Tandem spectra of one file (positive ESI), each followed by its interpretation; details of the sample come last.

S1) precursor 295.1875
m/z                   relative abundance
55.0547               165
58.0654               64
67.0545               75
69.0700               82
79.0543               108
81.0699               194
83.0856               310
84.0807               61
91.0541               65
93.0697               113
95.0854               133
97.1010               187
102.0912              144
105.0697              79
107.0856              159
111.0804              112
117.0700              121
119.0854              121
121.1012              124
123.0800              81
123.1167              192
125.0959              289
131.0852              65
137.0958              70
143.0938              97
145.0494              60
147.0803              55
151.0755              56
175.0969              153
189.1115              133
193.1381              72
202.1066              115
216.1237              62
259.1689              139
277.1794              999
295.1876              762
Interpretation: By mass alone: 145.0494 C6H9O4+, 125.0959 C8H13O+, 111.0804 C7H11O+, 102.0912 C5H12NO+, 97.1010 C7H13+, 95.0854 C7H11+, 93.0697 C7H9+, 91.0541 C7H7+, 84.0807 C5H10N+, 83.0856 C6H11+, 81.0699 C6H9+, 79.0543 C6H7+, 69.0700 C5H9+, 67.0545 C5H7+, 58.0654 C3H8N+, 55.0547 C4H7+. tR 284 s.

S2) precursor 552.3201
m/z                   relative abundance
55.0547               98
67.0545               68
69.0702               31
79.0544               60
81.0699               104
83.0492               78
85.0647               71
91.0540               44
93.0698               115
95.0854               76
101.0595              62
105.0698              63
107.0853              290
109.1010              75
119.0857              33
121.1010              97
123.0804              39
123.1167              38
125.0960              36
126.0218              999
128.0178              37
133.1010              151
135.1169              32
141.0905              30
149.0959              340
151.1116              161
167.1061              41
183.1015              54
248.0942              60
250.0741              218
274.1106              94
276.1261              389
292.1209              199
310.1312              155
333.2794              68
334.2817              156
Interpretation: Candidate ion formulas, none certain: C26H50NO9S+ 0.15. By mass alone: 151.1116 C10H15O+, 149.0959 C10H13O+, 109.1010 C8H13+, 107.0853 C8H11+, 105.0698 C8H9+, 101.0595 C5H9O2+, 95.0854 C7H11+, 93.0698 C7H9+, 85.0647 C5H9O+, 83.0492 C5H7O+, 81.0699 C6H9+, 79.0544 C6H7+, 67.0545 C5H7+, 55.0547 C4H7+. tR 296 s.

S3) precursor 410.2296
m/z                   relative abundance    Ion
152.1429              41                    C10H18N+
154.1223              190                   C9H16NO+
182.1536              196                   C11H20NO+
200.1277              882                   C10H18NO3+
228.1591              999                   C12H22NO3+
Interpretation: Ion formula probably C23H33NNaO4+. This ion alone may not settle the call. Estimated probability 0.61. tR 297 s.

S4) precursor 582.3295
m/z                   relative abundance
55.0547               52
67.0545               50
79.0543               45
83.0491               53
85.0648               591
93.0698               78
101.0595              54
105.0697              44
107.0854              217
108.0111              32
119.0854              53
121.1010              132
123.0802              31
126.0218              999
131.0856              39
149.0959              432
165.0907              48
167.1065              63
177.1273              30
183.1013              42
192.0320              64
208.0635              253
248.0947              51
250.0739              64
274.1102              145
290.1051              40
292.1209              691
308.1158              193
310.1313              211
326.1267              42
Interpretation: Candidate ion formulas, none certain: C27H52NO10S+ 0.79. Under C27H52NO10S+: peaks explained: 326.1267 C12H24NO7S+, 310.1313 C12H24NO6S+, 308.1158 C12H22NO6S+, 292.1209 C12H22NO5S+, 274.1102 C12H20NO4S+, 250.0739 C9H16NO5S+, 248.0947 C10H18NO4S+, 208.0635 C7H14NO4S+, 192.0320 C6H10NO4S+, 183.1013 C10H15O3+, 167.1065 C10H15O2+, 165.0907 C10H13O2+, 149.0959 C10H13O+, 126.0218 C2H8NO3S+, 119.0854 C9H11+, 107.0854 C8H11+, 105.0697 C8H9+, 101.0595 C5H9O2+, 93.0698 C7H9+, 85.0648 C5H9O+, 83.0491 C5H7O+, 79.0543 C6H7+, 67.0545 C5H7+, 55.0547 C4H7+. tR 297 s.

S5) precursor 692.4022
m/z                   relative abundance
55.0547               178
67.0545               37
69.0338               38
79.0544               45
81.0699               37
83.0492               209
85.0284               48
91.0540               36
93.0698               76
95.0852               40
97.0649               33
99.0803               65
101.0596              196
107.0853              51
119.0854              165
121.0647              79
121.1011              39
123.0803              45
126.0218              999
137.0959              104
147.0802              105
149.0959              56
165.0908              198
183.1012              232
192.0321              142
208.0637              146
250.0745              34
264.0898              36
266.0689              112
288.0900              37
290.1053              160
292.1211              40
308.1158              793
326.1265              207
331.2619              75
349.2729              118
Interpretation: By mass alone: 149.0959 C10H13O+, 137.0959 C9H13O+, 121.0647 C8H9O+, 119.0854 C9H11+, 107.0853 C8H11+, 101.0596 C5H9O2+, 99.0803 C6H11O+, 93.0698 C7H9+, 83.0492 C5H7O+, 55.0547 C4H7+. tR 299 s.

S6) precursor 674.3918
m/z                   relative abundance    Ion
55.0547               172                   C4H7+
67.0545               42                    C5H7+
69.0337               40
79.0542               56                    C6H7+
81.0700               43                    C6H9+
83.0492               205                   C5H7O+
85.0285               53                    C4H5O2+
93.0699               81                    C7H9+
95.0855               68                    C7H11+
97.0647               40
99.0803               57                    C6H11O+
101.0595              85                    C5H9O2+
105.0698              47                    C8H9+
107.0854              105                   C8H11+
119.0854              155                   C9H11+
121.0647              88                    C8H9O+
121.1012              62
123.0803              51                    C8H11O+
126.0218              999
137.0958              101                   C9H13O+
147.0802              80                    C10H11O+
149.0959              126                   C10H13O+
165.0909              184                   C10H13O2+
183.1013              247                   C10H15O3+
192.0322              110
208.0637              85
250.0742              89
266.0688              84
288.0896              207
290.1056              160
292.1212              89
308.1158              406
310.1324              43
326.1261              114
331.2628              105                   C22H35O2+
349.2733              62                    C22H37O3+
Interpretation: Ion formula probably C28H61NNaO15+. This ion alone may not settle the call. Estimated probability 0.84. tR 300 s.

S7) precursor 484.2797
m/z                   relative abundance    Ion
55.0546               48                    C4H7+
81.0336               48                    C5H5O+
81.0449               48                    C4H5N2+
81.0701               67                    C6H9+
93.0700               72                    C7H9+
95.0603               472                   C5H7N2+
95.0854               87                    C7H11+
105.0698              47                    C8H9+
107.0853              50                    C8H11+
109.1009              48                    C8H13+
110.0711              106                   C5H8N3+
121.0394              96                    C6H5N2O+
121.1004              48
123.0552              48                    C6H7N2O+
126.0221              46
133.1010              57
135.0802              225                   C9H11O+
145.1010              59                    C11H13+
149.0958              86                    C10H13O+
156.0771              47                    C6H10N3O2+
163.1114              65                    C11H15O+
173.0705              52                    C10H9N2O+
177.0891              105                   C9H11N3O+•
184.0731              50
190.0977              102                   C10H12N3O+
257.1940              76
258.1598              303                   C15H20N3O+
260.1743              103
288.1704              78                    C16H22N3O2+
304.1652              396                   C16H22N3O3+
334.1762              188                   C17H24N3O4+
420.2643              709                   C26H34N3O2+ (CH2O2 + H2O lost)
422.2792              199                   C26H36N3O2+ (CH2O3 lost)
438.2758              51                    C26H36N3O3+ (CH2O2 lost)
466.2690              999                   C27H36N3O4+ (H2O lost)
484.2788              340                   C27H38N3O5+ precursor
Interpretation: C27H38N3O5+; most likely C27H37N3O5 as [M+H]+. No structure assigned. Estimated probability 0.84. tR 303 s.

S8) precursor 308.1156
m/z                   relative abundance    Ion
55.0547               352                   C4H7+
67.0545               48                    C5H7+
69.0337               52                    C4H5O+
79.0543               58                    C6H7+
83.0491               368                   C5H7O+
85.0284               88                    C4H5O2+
91.0541               44                    C7H7+
93.0698               114                   C7H9+
95.0490               43                    C6H7O+
97.0647               57                    C6H9O+
101.0596              446                   C5H9O2+
105.0698              50                    C8H9+
108.0112              31
119.0854              165                   C9H11+
121.0646              103                   C8H9O+
123.0439              48                    C7H7O2+
123.0802              36
126.0217              999                   C2H8NO3S+
137.0959              102                   C9H13O+
147.0802              82                    C10H11O+
165.0907              114                   C10H13O2+
183.1013              206                   C10H15O3+
192.0322              81                    C6H10NO4S+
208.0635              170                   C7H14NO4S+
220.0638              45                    C8H14NO4S+ (C4H8O2 lost)
246.0788              34
264.0898              35
290.1058              47                    C12H20NO5S+ (H2O lost)
290.2191              66
308.1159              423                   C12H22NO6S+ precursor
Interpretation: Ion formula probably C12H22NO6S+. Estimated probability 0.56. tR 304 s.

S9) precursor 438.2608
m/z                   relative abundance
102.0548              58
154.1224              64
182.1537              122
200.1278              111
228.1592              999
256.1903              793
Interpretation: Candidate ion formulas, none certain: C20H41NO7P+ 0.76. Top candidate: [M+H]+ of C20H40NO7P. Under C20H41NO7P+: fragment formulas: 256.1903 C14H26NO3+, 228.1592 C12H22NO3+, 200.1278 C10H18NO3+, 182.1537 C11H20NO+, 154.1224 C9H16NO+, 102.0548 C4H8NO2+. tR 305 s.

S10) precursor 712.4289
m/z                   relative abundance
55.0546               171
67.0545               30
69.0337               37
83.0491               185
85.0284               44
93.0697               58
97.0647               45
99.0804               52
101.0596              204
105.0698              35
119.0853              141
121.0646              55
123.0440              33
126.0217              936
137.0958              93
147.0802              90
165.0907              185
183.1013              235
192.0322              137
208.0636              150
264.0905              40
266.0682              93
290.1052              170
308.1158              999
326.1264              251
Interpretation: By mass alone: 137.0958 C9H13O+, 121.0646 C8H9O+, 119.0853 C9H11+, 101.0596 C5H9O2+, 99.0804 C6H11O+, 93.0697 C7H9+, 83.0491 C5H7O+, 55.0546 C4H7+. tR 308 s.

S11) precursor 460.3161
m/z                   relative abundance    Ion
81.0335               116                   C5H5O+
81.0700               164                   C6H9+
85.0285               91                    C4H5O2+
93.0699               140                   C7H9+
95.0854               217                   C7H11+
98.0599               190                   C5H8NO+
107.0854              189                   C8H11+
109.1012              206                   C8H13+
119.0856              132                   C9H11+
121.1009              111
126.0217              344
133.1009              87
134.0961              87                    C9H12N+
135.0801              999                   C9H11O+
135.1164              94
137.0960              133                   C9H13O+
145.1009              122                   C11H13+
149.0961              112                   C10H13O+
161.0958              96                    C11H13O+
163.1119              95                    C11H15O+
193.0972              152                   C10H13N2O2+
205.1952              116                   C15H25+
228.1593              95                    C12H22NO3+
247.1438              119                   C14H19N2O2+
250.1405              151
256.1905              99                    C14H26NO3+
262.1104              102
263.1750              164                   C15H23N2O2+
264.1227              101                   C14H18NO4+
278.1724              229
293.1855              211                   C16H25N2O3+
385.3096              219
399.2994              131                   C25H39N2O2+ (CH3NO2 lost)
407.2689              111                   C26H35N2O2+ (2 H2O + NH3 lost)
425.2796              489                   C26H37N2O3+ (H2O + NH3 lost)
443.2918              118
Interpretation: Ion formula probably C26H42N3O4+. Estimated probability 0.90. tR 315 s.

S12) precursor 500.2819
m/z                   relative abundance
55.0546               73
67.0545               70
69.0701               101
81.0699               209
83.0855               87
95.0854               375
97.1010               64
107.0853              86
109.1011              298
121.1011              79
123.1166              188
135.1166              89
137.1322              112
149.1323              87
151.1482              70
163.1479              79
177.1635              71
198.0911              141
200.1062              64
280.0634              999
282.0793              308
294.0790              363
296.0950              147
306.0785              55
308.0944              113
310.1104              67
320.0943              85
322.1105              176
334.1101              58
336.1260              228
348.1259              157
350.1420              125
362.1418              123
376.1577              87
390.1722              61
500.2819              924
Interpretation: Candidate ion formulas, none certain: C29H42NO4S+ 0.79; C23H43NNaO9+ 0.10. Top candidate: [M+H]+ of C29H41NO4S. Under C29H42NO4S+: fragments: 390.1722 C21H28NO4S+, 376.1577 C20H26NO4S+, 362.1418 C19H24NO4S+, 350.1420 C18H24NO4S+, 348.1259 C18H22NO4S+, 336.1260 C17H22NO4S+, 334.1101 C17H20NO4S+, 322.1105 C16H20NO4S+, 320.0943 C16H18NO4S+, 310.1104 C15H20NO4S+, 308.0944 C15H18NO4S+, 306.0785 C15H16NO4S+, 296.0950 C14H18NO4S+, 294.0790 C14H16NO4S+, 282.0793 C13H16NO4S+, 280.0634 C13H14NO4S+, 200.1062 C13H14NO+, 198.0911 C13H12NO+, 177.1635 C13H21+, 163.1479 C12H19+, 151.1482 C11H19+, 149.1323 C11H17+, 137.1322 C10H17+, 109.1011 C8H13+, 107.0853 C8H11+, 97.1010 C7H13+, 95.0854 C7H11+, 83.0855 C6H11+, 81.0699 C6H9+, 69.0701 C5H9+, 67.0545 C5H7+, 55.0546 C4H7+. tR 315 s.

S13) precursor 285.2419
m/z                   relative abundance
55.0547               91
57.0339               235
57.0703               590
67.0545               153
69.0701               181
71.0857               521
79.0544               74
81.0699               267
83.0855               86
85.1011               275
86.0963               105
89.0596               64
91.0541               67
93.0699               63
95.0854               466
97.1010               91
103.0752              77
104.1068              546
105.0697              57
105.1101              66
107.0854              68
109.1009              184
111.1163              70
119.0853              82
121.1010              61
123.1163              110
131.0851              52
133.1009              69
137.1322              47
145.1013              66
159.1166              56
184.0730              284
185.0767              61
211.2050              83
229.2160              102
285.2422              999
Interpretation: By mass alone: 137.1322 C10H17+, 111.1163 C8H15+, 109.1009 C8H13+, 103.0752 C5H11O2+, 97.1010 C7H13+, 95.0854 C7H11+, 89.0596 C4H9O2+, 85.1011 C6H13+, 83.0855 C6H11+, 81.0699 C6H9+, 79.0544 C6H7+, 71.0857 C5H11+, 69.0701 C5H9+, 67.0545 C5H7+, 57.0703 C4H9+, 57.0339 C3H5O+, 55.0547 C4H7+. tR 316 s.

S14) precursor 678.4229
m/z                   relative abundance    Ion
55.0546               158                   C4H7+
67.0544               32
69.0337               35
79.0543               41                    C6H7+
83.0491               193                   C5H7O+
85.0283               46                    C4H5O2+
93.0697               57                    C7H9+
95.0854               36
99.0802               50                    C6H11O+
101.0596              192                   C5H9O2+
105.0697              38
107.0853              45                    C8H11+
119.0854              135                   C9H11+
121.0646              53                    C8H9O+
123.0437              32
126.0217              999                   C2H8NO3S+
137.0959              78                    C9H13O+
147.0801              83                    C10H11O+
149.0959              69                    C10H13O+
165.0907              167                   C10H13O2+
183.1012              190                   C10H15O3+
192.0322              127                   C6H10NO4S+
208.0635              140                   C7H14NO4S+
250.0739              50                    C9H16NO5S+
264.0896              37
266.0687              93                    C9H16NO6S+
290.1052              157                   C12H20NO5S+
292.1213              51                    C12H22NO5S+
308.1157              788                   C12H22NO6S+
310.1356              32
326.1263              204                   C12H24NO7S+
335.2935              44                    C22H39O2+
Interpretation: Ion formula probably C34H64NO10S+. Estimated probability 0.65. tR 323 s.

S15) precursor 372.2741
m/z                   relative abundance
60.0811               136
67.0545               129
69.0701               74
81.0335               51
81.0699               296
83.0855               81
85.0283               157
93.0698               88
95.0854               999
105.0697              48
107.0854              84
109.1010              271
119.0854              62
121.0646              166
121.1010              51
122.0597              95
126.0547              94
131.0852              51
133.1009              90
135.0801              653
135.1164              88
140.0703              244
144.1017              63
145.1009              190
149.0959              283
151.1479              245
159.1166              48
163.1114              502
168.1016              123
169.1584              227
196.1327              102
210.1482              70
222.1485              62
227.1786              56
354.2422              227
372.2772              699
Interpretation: Candidate ion formulas, none certain: C20H38NO5+ 0.87. Under C20H38NO5+: fragment formulas: 227.1786 C17H23+, 210.1482 C12H20NO2+, 196.1327 C11H18NO2+, 169.1584 C11H21O+, 168.1016 C9H14NO2+, 163.1114 C11H15O+, 159.1166 C12H15+, 151.1479 C11H19+, 149.0959 C10H13O+, 145.1009 C11H13+, 135.0801 C9H11O+, 131.0852 C10H11+, 121.0646 C8H9O+, 119.0854 C9H11+, 109.1010 C8H13+, 107.0854 C8H11+, 105.0697 C8H9+, 95.0854 C7H11+, 93.0698 C7H9+, 85.0283 C4H5O2+, 83.0855 C6H11+, 81.0699 C6H9+, 81.0335 C5H5O+, 69.0701 C5H9+, 67.0545 C5H7+. tR 324 s.

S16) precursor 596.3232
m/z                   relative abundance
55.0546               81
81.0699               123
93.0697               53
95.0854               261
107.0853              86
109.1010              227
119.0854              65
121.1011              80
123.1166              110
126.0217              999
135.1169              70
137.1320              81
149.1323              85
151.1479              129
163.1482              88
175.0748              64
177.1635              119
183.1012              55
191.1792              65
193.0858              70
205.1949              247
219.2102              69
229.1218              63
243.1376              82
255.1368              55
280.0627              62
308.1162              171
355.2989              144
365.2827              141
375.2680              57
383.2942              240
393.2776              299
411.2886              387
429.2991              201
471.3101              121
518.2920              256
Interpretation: By mass alone: 163.1482 C12H19+, 151.1479 C11H19+, 149.1323 C11H17+, 137.1320 C10H17+, 119.0854 C9H11+, 109.1010 C8H13+, 107.0853 C8H11+, 95.0854 C7H11+, 93.0697 C7H9+, 81.0699 C6H9+, 55.0546 C4H7+. tR 333 s.

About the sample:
Source given for the study: environmental samples
Mass spectrometer: Q Exactive
Method: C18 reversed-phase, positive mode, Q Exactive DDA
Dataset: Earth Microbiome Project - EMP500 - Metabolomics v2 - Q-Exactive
